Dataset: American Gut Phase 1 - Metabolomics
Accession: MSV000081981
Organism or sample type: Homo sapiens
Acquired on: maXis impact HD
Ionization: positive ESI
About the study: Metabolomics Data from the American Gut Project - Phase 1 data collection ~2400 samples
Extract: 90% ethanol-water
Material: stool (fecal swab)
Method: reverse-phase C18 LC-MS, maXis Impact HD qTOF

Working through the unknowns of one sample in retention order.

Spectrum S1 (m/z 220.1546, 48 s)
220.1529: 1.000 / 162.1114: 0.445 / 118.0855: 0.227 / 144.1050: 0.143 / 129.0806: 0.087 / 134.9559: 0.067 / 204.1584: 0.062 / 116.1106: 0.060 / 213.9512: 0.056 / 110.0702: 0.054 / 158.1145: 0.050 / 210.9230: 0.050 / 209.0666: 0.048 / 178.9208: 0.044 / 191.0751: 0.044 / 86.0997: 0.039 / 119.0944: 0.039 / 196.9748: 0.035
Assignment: Best ion formula, uncertain: C10H22NO4+.

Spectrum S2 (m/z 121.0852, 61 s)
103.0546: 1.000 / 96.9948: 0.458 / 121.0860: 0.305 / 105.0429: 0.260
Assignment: Best ion formula, uncertain: C5H13O3+. May be an in-source fragment.

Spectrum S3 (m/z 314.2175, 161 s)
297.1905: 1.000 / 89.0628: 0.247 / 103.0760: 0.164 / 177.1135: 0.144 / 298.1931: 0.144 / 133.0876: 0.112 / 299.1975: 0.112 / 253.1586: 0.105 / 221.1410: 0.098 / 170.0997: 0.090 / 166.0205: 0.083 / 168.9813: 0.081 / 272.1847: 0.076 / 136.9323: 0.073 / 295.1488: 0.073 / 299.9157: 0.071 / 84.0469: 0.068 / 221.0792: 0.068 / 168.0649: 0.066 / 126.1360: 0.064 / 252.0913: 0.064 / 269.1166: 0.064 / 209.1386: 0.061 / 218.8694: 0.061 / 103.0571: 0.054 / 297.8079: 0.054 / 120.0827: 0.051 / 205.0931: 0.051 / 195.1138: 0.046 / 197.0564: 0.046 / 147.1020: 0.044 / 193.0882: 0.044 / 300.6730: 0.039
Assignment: Best ion formula, uncertain: C13H32NO7+. This spectrum alone may not be enough to confirm it. Confidence 0.68.
Peak assignments: 103.0760 = C5H11O2+; 147.1020 = C7H15O3+; 209.1386 = C9H21O5+; 297.1905 = C13H29O7+ (loss of NH3)
Structure candidates for C13H28O7 [M+NH4]+, most likely first: hexaethylene glycol monomethyl ether, COCCOCCOCCOCCOCCOCCO (0.21); OCCCOCCOCCOCCOCCOCCO (0.04); other (0.75)

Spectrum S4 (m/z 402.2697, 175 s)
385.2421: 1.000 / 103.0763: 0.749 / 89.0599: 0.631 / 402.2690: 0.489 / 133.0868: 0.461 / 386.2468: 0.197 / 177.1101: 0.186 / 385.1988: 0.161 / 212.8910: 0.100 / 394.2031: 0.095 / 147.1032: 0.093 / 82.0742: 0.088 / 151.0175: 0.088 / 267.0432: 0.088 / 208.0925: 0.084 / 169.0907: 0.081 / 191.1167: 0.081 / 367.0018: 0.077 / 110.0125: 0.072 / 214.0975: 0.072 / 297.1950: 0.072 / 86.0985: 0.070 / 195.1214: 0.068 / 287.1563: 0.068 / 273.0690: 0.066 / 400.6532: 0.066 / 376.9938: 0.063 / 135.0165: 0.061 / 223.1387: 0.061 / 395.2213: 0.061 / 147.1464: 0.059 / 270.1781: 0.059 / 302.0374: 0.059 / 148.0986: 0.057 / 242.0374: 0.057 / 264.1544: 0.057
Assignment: Best ion formula, uncertain: C17H40NO9+.

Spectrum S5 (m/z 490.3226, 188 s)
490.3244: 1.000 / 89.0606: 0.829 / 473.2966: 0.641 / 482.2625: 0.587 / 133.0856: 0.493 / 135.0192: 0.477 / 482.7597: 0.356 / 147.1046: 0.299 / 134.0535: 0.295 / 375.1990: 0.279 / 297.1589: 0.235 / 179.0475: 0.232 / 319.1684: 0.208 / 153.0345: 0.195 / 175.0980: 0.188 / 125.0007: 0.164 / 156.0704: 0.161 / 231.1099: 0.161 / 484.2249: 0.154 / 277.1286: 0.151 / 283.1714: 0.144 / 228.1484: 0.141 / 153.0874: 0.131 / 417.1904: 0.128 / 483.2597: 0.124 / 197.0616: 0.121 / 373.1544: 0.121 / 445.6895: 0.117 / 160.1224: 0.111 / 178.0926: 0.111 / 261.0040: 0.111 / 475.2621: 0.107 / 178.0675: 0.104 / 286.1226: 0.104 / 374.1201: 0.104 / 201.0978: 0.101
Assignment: Composition C21H48NO11+; not identified further. A better scan would help confirm this.

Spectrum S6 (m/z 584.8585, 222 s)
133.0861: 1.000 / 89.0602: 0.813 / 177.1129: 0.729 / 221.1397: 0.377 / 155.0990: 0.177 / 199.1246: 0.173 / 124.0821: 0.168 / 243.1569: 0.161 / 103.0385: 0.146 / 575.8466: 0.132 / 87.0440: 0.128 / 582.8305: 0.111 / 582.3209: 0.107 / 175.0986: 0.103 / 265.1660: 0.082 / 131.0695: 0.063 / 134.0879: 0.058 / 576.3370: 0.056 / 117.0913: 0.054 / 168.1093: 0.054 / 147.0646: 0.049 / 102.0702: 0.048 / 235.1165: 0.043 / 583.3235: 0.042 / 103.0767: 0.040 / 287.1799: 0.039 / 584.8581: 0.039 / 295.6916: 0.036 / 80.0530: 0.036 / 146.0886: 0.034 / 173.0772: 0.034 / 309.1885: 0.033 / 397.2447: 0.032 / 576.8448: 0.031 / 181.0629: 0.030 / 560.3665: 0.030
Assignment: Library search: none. Formula: undetermined. Low-mass fragments fit 117.0913 C6H13O2+, 103.0385 C4H7O3+, 89.0602 C4H9O2+, 87.0440 C4H7O2+. Often a marker: 89.0602 (polyethylene glycol unit); isomers are possible.

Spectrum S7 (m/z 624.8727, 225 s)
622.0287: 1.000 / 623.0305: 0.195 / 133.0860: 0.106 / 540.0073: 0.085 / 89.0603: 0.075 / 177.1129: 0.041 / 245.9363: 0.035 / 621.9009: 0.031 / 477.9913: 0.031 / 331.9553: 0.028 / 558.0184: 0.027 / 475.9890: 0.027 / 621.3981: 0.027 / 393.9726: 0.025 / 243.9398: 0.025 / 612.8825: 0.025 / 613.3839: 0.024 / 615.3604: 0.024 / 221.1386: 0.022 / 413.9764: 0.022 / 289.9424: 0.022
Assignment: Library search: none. Formula: undetermined. Low-mass fragments fit 89.0603 C4H9O2+.

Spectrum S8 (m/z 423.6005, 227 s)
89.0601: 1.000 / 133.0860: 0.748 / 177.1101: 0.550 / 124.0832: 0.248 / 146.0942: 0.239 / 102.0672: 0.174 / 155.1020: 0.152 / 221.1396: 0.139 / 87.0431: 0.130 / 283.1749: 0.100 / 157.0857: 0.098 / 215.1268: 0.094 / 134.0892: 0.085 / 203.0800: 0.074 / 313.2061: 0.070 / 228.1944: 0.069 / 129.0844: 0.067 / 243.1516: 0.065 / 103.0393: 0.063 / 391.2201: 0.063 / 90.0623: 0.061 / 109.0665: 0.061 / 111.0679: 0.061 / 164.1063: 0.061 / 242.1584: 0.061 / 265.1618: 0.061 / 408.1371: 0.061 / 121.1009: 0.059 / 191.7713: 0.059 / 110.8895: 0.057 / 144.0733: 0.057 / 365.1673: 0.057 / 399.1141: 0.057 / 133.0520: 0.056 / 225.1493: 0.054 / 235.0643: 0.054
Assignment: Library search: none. Formula: undetermined. Low-mass fragments fit 121.1009 C9H13+, 103.0393 C4H7O3+, 89.0601 C4H9O2+, 87.0431 C4H7O2+. Often a marker: 89.0601 (polyethylene glycol unit); isomers are possible.
